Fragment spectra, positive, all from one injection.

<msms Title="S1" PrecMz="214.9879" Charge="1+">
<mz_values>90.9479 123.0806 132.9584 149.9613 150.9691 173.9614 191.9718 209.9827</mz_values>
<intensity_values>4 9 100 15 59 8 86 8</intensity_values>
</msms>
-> Reads as inorganic or metal-containing ion. Estimated probability 0.80. Retention 7.8 min.

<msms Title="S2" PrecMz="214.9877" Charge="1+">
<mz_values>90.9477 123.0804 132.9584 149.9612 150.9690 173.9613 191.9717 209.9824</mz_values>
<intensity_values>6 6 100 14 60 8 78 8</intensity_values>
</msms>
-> Reads as inorganic or metal-containing ion. Estimated probability 0.80. Retention 8.0 min.

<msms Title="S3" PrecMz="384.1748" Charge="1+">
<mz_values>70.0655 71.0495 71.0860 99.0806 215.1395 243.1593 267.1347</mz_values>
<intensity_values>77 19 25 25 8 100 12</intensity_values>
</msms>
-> Low-mass fragments fit 99.0806 C6H11O+, 71.0860 C5H11+, 71.0495 C4H7O+, 70.0655 C4H8N+. Candidate ion formulas, none certain: C15H27N3NaO7+ 0.41. Retention 8.0 min.

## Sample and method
Organism or sample type: Bacteroides thetaiotaomicron
Acquired on: Q Exactive
This injection: medium: PSB; time: 0 h; extract: C18 SPE, methanol-water (1:1); method: C18 reverse phase, positive mode, Q Exactive; strain: VPI-5482; treatment: Cheese extract
Project: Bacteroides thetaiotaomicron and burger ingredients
